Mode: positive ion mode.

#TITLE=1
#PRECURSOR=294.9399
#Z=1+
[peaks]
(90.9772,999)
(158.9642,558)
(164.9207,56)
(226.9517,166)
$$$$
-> Reads as inorganic or metal-containing ion. Estimated probability 0.80. tR 0.9 min.

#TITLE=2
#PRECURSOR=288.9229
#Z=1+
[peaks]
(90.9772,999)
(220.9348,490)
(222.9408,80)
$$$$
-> Reads as inorganic or metal-containing ion. Estimated probability 0.80. tR 0.9 min.

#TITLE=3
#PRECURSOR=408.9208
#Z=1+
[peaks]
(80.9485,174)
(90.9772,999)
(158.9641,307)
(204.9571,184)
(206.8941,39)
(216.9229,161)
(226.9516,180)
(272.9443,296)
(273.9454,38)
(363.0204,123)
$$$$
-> Reads as inorganic or metal-containing ion. Estimated probability 0.80. tR 0.9 min.

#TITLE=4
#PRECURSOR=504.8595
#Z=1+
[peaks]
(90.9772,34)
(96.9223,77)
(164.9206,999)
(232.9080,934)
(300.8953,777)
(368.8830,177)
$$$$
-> Reads as inorganic or metal-containing ion. Estimated probability 0.80. tR 0.9 min.

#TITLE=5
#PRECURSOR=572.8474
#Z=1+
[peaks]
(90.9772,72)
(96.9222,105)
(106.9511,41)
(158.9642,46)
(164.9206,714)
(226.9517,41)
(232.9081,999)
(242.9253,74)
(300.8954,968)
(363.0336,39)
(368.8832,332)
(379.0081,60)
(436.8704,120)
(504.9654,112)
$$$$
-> Reads as inorganic or metal-containing ion. Estimated probability 0.80. tR 0.9 min.

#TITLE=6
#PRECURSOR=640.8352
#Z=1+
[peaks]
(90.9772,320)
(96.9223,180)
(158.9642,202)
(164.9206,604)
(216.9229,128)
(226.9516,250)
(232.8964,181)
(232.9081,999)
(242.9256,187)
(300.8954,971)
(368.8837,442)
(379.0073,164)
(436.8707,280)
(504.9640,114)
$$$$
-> Reads as inorganic or metal-containing ion. Estimated probability 0.80. tR 0.9 min.

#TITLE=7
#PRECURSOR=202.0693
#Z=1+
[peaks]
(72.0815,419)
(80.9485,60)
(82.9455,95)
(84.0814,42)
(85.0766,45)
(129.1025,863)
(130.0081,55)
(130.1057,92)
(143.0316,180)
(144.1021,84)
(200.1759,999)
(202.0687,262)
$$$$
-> Ion formula probably C6H13NNaO5+. This spectrum alone may not be enough to confirm it. Some main peaks are unassigned, so the spectrum may be mixed. tR 0.9 min.

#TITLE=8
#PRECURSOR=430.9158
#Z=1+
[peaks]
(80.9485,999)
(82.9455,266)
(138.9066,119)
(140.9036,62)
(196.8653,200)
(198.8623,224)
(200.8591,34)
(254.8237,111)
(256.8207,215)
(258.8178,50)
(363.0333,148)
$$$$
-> Reads as inorganic or metal-containing ion. Estimated probability 0.80. tR 0.9 min.

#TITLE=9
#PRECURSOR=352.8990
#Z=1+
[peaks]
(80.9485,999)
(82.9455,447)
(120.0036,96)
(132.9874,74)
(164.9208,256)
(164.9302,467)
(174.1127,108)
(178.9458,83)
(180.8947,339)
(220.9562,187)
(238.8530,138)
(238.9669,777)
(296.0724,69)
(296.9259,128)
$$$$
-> Reads as inorganic or metal-containing ion. Estimated probability 0.80. tR 0.9 min.

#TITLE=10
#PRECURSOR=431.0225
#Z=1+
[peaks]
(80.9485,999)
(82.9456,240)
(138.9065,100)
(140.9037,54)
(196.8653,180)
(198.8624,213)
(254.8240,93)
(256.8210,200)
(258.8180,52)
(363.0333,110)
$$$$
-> Reads as inorganic or metal-containing ion. Estimated probability 0.80. tR 0.9 min.

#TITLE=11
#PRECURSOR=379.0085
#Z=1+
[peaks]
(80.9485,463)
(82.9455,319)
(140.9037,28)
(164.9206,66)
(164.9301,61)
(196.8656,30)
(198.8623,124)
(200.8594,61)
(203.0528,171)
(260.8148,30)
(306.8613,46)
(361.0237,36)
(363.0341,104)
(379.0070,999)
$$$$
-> The ion is C9H17KNaO10S+. Another ion of the same compound would help confirm this. tR 0.9 min.

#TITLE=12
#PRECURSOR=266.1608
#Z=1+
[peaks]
(57.0343,108) C3H5O+
(80.9485,231)
(81.0342,578) C5H5O+
(82.9456,59)
(103.0395,63) C4H7O3+
(104.1075,153) C5H14NO+
(109.0289,142) C6H5O2+
(164.9208,548)
(166.9165,45)
(183.0656,72)
(191.0011,78)
(207.0356,56)
(248.1132,48)
(266.1601,999) C11H24NO6+ precursor
$$$$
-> Ion formula probably C11H24NO6+. This scan alone may not settle the call. Estimated probability 0.78. tR 0.9 min.
Possible structures for C11H24NO6 [M]+ (probability): 0.19 C[N+](C)(C)CCOC1OC(CO)C(O)C(O)C1O | 0.03 C[N+](C)(C)CCOCC1OC(O)C(O)C(O)C1O | 0.78 not listed

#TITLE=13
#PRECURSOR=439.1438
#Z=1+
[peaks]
(277.0895,200) C9H18NaO8+
(278.0928,21)
(439.1423,999) C15H28NaO13+ precursor
$$$$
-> C15H28NaO13+; most likely C15H28O13 as [M+Na]+. No structure assigned. Estimated probability 0.78. tR 0.9 min.
Possible structures for C15H28O13 [M+Na]+ (probability): 0.26 OCC(O)COC1OC(CO)C(OC2OC(CO)C(O)C(O)C2O)C(O)C1O | 0.08 OCC(O)COC1OC(C(O)CO)C(O)C1OC1OC(CO)C(O)C(O)C1O | 0.05 2-(D-glucopyranosyloxy)-3-hydroxypropyl D-galactopyranoside, OCC(COC1OC(CO)C(O)C(O)C1O)OC1OC(CO)C(O)C(O)C1O | 0.04 OCC(O)COC1OC(CO)C(O)C(O)C1OC1OC(CO)C(O)C(O)C1O | 0.57 not listed

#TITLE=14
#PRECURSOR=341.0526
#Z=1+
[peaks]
(115.0369,999) C3H8NaO3+
(116.0403,31)
(149.0211,102)
(164.9207,121)
(212.9830,59)
(230.9936,270)
(249.0040,210) C6H10NaO7S+ loss of C3H8O3
(341.0515,604) C9H18NaO10S+ precursor
$$$$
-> Tentatively O=S(=O)(O)CC1OC(OCC(O)CO)C(O)C(O)C1O or a related isomer (C9H18O10S, [M+Na]+). Estimated probability 0.70. tR 0.9 min.
Possible structures for C9H18O10S [M+Na]+ (probability): 0.70 O=S(=O)(O)CC1OC(OCC(O)CO)C(O)C(O)C1O | 0.13 O=S(=O)(O)CC1OC(OC(CO)CO)C(O)C(O)C1O | 0.17 not listed

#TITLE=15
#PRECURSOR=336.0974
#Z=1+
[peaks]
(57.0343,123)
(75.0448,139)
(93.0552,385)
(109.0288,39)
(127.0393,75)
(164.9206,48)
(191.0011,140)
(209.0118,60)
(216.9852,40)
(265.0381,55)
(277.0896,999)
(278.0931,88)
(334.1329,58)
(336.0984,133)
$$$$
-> The ion is C9H22NO10S+. Another ion of the same compound would help confirm this. tR 0.9 min.

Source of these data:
Listed for the study as a whole: Synechococcus, environmental samples
Acquired on: Q Exactive HF-X
Study design: Interlaboratory comparison of LC-MS analysis of marine dissolved organic matter and algal extracts. Runs are replicate injections of DOM samples and blanks from one lab in positive mode.
Preparation in this study: Solid-phase extracted (PPL) marine DOM samples; LC-MS/MS on Q Exactive HF-X, positive ionisation, MS2 acquisition.
Method: positive mode, MS2, Q Exactive HF-X
Data set: DOM Interlab-LCMS 2021 - lab 18
